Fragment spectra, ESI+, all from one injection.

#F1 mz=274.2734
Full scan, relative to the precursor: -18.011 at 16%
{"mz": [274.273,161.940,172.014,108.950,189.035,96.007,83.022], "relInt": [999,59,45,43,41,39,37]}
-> Tentative composition C16H36NO2+. Retention 1446 s. Collision energy 30.

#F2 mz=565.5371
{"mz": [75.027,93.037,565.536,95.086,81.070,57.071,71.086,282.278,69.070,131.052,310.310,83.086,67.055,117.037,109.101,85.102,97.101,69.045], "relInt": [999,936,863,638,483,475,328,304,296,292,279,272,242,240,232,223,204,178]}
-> Small ions: 109.101 C8H13+, 97.101 C7H13+, 95.086 C7H11+, 85.102 C6H13+, 83.086 C6H11+, 81.070 C6H9+, 71.086 C5H11+, 69.070 C5H9+, 69.045 C3H5N2+, 67.055 C5H7+. Tentative formulas, best first: C37H73OS+ (73% of fragment height). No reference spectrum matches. The spectrum may be mixed. Retention 1447 s. Collision energy 30.

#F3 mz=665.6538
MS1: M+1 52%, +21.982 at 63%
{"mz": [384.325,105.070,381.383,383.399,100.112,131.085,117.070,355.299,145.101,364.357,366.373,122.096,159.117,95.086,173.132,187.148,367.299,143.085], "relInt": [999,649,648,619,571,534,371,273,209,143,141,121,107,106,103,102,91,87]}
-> Likely formula C42H84N2O3 ([M+H]+, ion C42H85N2O3+). Retention 1446 s. Collision energy 30.
Chance of each structure for C42H84N2O3 [M+H]+: CCCCCCCCCCCCCCCCCC(=O)NCCCCCCNC(=O)CCCCCCCCCCC(O)CCCCCC (in silico) (0.11); none of these (0.89)
Peak formulas, by exact mass: m/z 95.086 C7H11+; m/z 100.112 C6H14N+; m/z 105.070 C8H9+; m/z 117.070 C9H9+; m/z 122.096 C8H12N+; m/z 131.085 C10H11+; m/z 143.085 C11H11+; m/z 145.101 C11H13+; m/z 159.117 C12H15+; m/z 173.132 C13H17+; m/z 187.148 C14H19+; m/z 364.357 C24H46NO+; m/z 366.373 C24H48NO+

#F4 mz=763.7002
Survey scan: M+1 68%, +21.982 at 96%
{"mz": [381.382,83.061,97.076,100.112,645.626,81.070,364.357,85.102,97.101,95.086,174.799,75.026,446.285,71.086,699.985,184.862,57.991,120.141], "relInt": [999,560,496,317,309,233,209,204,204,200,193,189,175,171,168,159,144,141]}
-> Small ions: 100.112 C6H14N+, 97.101 C7H13+, 97.076 C5H9N2+, 95.086 C7H11+, 85.102 C6H13+, 83.061 C4H7N2+, 81.070 C6H9+, 71.086 C5H11+. No formula scored well. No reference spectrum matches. Retention 1444 s. Collision energy 30.

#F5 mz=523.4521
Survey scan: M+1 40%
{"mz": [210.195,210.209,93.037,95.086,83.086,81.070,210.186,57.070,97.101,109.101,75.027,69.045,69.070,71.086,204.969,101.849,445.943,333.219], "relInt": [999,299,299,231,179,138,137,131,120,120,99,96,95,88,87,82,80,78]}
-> Small ions: 109.101 C8H13+, 97.101 C7H13+, 95.086 C7H11+, 83.086 C6H11+, 81.070 C6H9+, 71.086 C5H11+, 69.070 C5H9+, 69.045 C3H5N2+. No formula scored well. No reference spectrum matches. Retention 1447 s. Collision energy 30.

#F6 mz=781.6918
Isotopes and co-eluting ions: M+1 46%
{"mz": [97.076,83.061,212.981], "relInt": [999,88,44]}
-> Small ions: 97.076 C5H9N2+, 83.061 C4H7N2+. No formula scored well. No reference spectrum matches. Retention 1446 s. Collision energy 30.

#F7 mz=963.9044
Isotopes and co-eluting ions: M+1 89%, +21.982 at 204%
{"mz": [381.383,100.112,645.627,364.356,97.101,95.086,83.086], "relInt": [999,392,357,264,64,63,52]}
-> Small ions: 100.112 C6H14N+, 97.101 C7H13+, 95.086 C7H11+, 83.086 C6H11+. No formula scored well. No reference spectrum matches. Retention 1446 s. Collision energy 30.

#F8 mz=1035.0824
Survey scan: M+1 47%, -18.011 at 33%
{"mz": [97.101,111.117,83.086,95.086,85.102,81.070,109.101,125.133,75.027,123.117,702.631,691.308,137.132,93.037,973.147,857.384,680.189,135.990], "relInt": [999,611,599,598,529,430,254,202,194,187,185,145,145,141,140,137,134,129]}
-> Small ions: 137.132 C10H17+, 125.133 C9H17+, 123.117 C9H15+, 111.117 C8H15+, 109.101 C8H13+, 97.101 C7H13+, 95.086 C7H11+, 85.102 C6H13+, 83.086 C6H11+, 81.070 C6H9+. No formula scored well. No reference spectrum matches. Retention 1445 s. Collision energy 30.

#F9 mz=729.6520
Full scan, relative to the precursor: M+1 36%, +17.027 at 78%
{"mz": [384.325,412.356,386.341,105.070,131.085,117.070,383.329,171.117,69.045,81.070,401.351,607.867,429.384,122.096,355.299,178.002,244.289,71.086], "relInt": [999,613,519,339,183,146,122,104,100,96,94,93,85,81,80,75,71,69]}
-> Small ions: 171.117 C13H15+, 131.085 C10H11+, 122.096 C8H12N+, 117.070 C9H9+, 105.070 C8H9+, 81.070 C6H9+, 71.086 C5H11+, 69.045 C3H5N2+. No formula scored well. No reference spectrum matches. Retention 1444 s. Collision energy 30.

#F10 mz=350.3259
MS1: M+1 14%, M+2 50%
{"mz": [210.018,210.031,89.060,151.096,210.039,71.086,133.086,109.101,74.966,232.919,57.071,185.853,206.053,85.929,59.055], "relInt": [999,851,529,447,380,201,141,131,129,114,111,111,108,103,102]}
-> Tentative composition C19H44NO4+. Some main peaks are unassigned, so the spectrum may be mixed. Retention 1447 s. Collision energy 30.

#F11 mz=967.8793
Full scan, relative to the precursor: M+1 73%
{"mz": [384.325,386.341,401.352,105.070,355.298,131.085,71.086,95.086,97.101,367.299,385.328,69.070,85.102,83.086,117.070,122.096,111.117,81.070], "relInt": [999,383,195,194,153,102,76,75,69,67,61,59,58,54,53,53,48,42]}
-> Small ions: 131.085 C10H11+, 122.096 C8H12N+, 117.070 C9H9+, 105.070 C8H9+, 97.101 C7H13+, 95.086 C7H11+, 85.102 C6H13+, 83.086 C6H11+, 71.086 C5H11+, 69.070 C5H9+. No formula scored well. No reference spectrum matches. Retention 1445 s. Collision energy 30.

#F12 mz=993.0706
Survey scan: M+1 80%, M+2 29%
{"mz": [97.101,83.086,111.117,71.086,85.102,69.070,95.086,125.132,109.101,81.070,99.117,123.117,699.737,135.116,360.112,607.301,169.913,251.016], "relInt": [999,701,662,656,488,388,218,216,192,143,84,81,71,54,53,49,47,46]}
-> Small ions: 135.116 C10H15+, 125.132 C9H17+, 123.117 C9H15+, 111.117 C8H15+, 109.101 C8H13+, 99.117 C7H15+, 97.101 C7H13+, 95.086 C7H11+, 85.102 C6H13+, 83.086 C6H11+, 81.070 C6H9+, 71.086 C5H11+, 69.070 C5H9+. No formula scored well. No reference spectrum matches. Retention 1446 s. Collision energy 30.

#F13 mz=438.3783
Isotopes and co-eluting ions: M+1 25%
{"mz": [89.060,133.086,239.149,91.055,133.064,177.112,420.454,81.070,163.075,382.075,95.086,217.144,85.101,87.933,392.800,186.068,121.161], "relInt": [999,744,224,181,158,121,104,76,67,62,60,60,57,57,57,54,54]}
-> [M+NH4]+ of C23H48O6; a weak lead is 2-[2-[2-[2-(2-tridecoxyethoxy)ethoxy]ethoxy]ethoxy]ethanol, CCCCCCCCCCCCCOCCOCCOCCOCCOCCO or something close to it. Likely class: Organooxygen compounds. Retention 1443 s. Collision energy 30.
Chance of each structure for C23H48O6 [M+NH4]+: 2-[2-[2-[2-(2-tridecoxyethoxy)ethoxy]ethoxy]ethoxy]ethanol, CCCCCCCCCCCCCOCCOCCOCCOCCOCCO (0.25); none of these (0.75)
Peak formulas, by exact mass: m/z 81.070 C6H9+; m/z 85.101 C6H13+; m/z 91.055 C7H7+; m/z 95.086 C7H11+; m/z 133.064 C9H9O+; m/z 217.144 C11H21O4+; m/z 239.149 C10H23O6+

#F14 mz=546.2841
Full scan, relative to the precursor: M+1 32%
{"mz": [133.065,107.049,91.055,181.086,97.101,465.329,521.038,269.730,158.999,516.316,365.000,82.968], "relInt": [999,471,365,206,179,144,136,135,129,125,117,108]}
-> Small ions: 133.065 C9H9O+, 107.049 C7H7O+, 97.101 C7H13+, 91.055 C7H7+. No formula scored well. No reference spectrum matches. Retention 1444 s. Collision energy 30.

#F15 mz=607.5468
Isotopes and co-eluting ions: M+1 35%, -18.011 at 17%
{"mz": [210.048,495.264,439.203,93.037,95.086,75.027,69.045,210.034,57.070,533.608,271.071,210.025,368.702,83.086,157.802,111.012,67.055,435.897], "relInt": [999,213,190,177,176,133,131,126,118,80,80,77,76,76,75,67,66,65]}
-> Small ions: 95.086 C7H11+, 83.086 C6H11+, 69.045 C3H5N2+. No formula scored well. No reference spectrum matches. Retention 1444 s. Collision energy 30.

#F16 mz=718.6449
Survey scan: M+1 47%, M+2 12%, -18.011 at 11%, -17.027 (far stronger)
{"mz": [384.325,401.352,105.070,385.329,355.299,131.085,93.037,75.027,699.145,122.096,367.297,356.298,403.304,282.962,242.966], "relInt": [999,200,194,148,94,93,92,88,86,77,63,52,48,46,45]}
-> Tentative formulas, best first: C44H84N3O4+ (54% of fragment height). If C44H84N3O4+: fragment formulas: 401.352 C26H45N2O+, 355.299 C25H39O+, 131.085 C10H11+, 122.096 C8H12N+, 105.070 C8H9+. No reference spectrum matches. Retention 1444 s. Collision energy 30.

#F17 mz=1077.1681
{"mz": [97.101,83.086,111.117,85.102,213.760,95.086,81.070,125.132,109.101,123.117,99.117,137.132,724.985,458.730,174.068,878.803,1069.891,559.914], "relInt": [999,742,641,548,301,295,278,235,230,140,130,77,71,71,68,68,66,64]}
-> Small ions: 137.132 C10H17+, 125.132 C9H17+, 123.117 C9H15+, 111.117 C8H15+, 109.101 C8H13+, 99.117 C7H15+, 97.101 C7H13+, 95.086 C7H11+, 85.102 C6H13+, 83.086 C6H11+, 81.070 C6H9+. No formula scored well. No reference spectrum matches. Retention 1446 s. Collision energy 30.

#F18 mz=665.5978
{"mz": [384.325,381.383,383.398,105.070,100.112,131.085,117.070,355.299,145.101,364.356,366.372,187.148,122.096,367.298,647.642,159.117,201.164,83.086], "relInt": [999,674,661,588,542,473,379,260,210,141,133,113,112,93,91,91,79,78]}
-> Small ions: 159.117 C12H15+, 145.101 C11H13+, 131.085 C10H11+, 122.096 C8H12N+, 117.070 C9H9+, 105.070 C8H9+, 100.112 C6H14N+, 83.086 C6H11+. No formula scored well. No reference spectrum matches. The spectrum may be mixed. Retention 1444 s. Collision energy 30.

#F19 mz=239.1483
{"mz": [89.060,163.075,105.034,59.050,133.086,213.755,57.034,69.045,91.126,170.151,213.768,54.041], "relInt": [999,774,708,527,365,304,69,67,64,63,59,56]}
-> [M+H]+ of C10H22O6; a weak lead is pentaethylene glycol, OCCOCCOCCOCCOCCO or something close to it. The spectrum may be mixed. Retention 1446 s. Collision energy 30.
Chance of each structure for C10H22O6 [M+H]+: pentaethylene glycol, OCCOCCOCCOCCOCCO (0.26); none of these (0.74)
Peak formulas, by exact mass: m/z 57.034 C3H5O+; m/z 59.050 C3H7O+; m/z 89.060 C4H9O2+; m/z 105.034 C7H5O+; m/z 133.086 C6H13O3+

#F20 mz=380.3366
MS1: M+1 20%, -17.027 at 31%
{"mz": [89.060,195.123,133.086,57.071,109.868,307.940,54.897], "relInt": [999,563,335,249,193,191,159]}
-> [M+NH4]+ of C20H42O5; probably 3,6,9,12-Tetraoxatetracosan-1-ol, CCCCCCCCCCCCOCCOCCOCCOCCO or a near isomer. Likely class: Organooxygen compounds. Retention 1445 s. Collision energy 30.
Chance of each structure for C20H42O5 [M+NH4]+: 3,6,9,12-Tetraoxatetracosan-1-ol, CCCCCCCCCCCCOCCOCCOCCOCCO (0.33); 2-[2-[2-(2-dodecan-2-yloxyethoxy)ethoxy]ethoxy]ethanol, CCCCCCCCCCC(C)OCCOCCOCCOCCO (0.09); 2-[2-[2-(2-dodecan-3-yloxyethoxy)ethoxy]ethoxy]ethanol, CCCCCCCCCC(CC)OCCOCCOCCOCCO (0.06); none of these (0.52)
Peak formulas, by exact mass: m/z 57.071 C4H9+; m/z 195.123 C8H19O5+

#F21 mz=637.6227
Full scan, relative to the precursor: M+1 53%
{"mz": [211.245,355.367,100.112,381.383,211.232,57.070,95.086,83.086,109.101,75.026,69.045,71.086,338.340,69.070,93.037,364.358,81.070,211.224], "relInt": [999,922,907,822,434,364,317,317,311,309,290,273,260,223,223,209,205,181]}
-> Likely formula C40H80N2O3 ([M+H]+, ion C40H81N2O3+). Retention 1446 s. Collision energy 30.

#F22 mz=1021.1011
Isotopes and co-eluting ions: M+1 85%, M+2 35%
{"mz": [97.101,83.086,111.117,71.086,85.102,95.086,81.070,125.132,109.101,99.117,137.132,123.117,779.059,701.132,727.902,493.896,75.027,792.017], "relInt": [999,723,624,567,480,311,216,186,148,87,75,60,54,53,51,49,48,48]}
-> Small ions: 137.132 C10H17+, 125.132 C9H17+, 123.117 C9H15+, 111.117 C8H15+, 109.101 C8H13+, 99.117 C7H15+, 97.101 C7H13+, 95.086 C7H11+, 85.102 C6H13+, 83.086 C6H11+, 81.070 C6H9+, 71.086 C5H11+. No formula scored well. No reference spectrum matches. Retention 1443 s. Collision energy 30.

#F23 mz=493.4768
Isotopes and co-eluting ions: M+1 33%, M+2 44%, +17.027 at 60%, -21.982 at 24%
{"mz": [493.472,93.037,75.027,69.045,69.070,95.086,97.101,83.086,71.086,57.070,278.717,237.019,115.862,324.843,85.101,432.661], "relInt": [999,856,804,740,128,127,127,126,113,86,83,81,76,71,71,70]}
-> Small ions: 97.101 C7H13+, 95.086 C7H11+, 85.101 C6H13+, 83.086 C6H11+, 71.086 C5H11+, 69.070 C5H9+, 69.045 C3H5N2+, 57.070 C4H9+. No formula scored well. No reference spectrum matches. Retention 1445 s. Collision energy 30.

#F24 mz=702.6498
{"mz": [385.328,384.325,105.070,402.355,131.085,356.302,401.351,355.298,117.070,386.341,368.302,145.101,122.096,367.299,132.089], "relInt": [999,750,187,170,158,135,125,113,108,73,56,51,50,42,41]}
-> Small ions: 145.101 C11H13+, 131.085 C10H11+, 117.070 C9H9+, 105.070 C8H9+. No formula scored well. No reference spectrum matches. The spectrum may be mixed. Retention 1446 s. Collision energy 30.

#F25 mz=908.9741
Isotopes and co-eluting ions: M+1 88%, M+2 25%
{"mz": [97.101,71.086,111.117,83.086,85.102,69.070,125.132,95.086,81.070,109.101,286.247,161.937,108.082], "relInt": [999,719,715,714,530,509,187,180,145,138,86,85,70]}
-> Small ions: 125.132 C9H17+, 111.117 C8H15+, 109.101 C8H13+, 97.101 C7H13+, 95.086 C7H11+, 85.102 C6H13+, 83.086 C6H11+, 81.070 C6H9+, 71.086 C5H11+, 69.070 C5H9+. No formula scored well. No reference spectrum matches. Retention 1443 s. Collision energy 30.

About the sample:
Mass spectrometer: Thermo Q Exactive HF-X Orbitrap
Preparation in this study: Plasma fractionated by FPLC (Superose 6); lipids extracted with MTBE/methanol/water with SPLASH internal standard; reversed-phase C30 LC-MS, Q Exactive HF-X, polarity switching, 200-1400 m/z.
Sample: run type: pooled QC; method: reversed phase C30, polarity switching; chromatography: Reversed phase; Thermo Accucore C30 (150 x 2.1 mm, 2.6 µm); material: Blood (plasma); sec fraction: QC Pool
Project: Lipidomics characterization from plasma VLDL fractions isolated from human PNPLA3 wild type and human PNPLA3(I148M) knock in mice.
